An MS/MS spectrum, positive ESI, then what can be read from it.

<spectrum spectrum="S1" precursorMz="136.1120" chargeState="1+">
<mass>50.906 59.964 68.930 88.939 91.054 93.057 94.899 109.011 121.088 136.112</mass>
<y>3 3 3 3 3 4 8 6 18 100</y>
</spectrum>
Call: Ion formula C9H14N+; adduct and structure open. RT 14.1 min.

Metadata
Organism or sample type: Bacteroides thetaiotaomicron
Study design: Gut bacterium Bacteroides thetaiotaomicron was grown with alkyne-labelled palmitic acid to trace its sphingolipids to mouse host tissues. Wild-type and a sphingolipid-null mutant were compared for lipid transfer and effects on skin. These runs are bacterial culture MS analyses with isotope-labelled and alkyne-labelled precursors.
Treatment: alkyne palmitic acid
Method: positive mode, data-dependent MS2
Genotype: wild type
Strain: VPI-5482
Study: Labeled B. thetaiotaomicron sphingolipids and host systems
Tags: Metabolomics, Microbiome
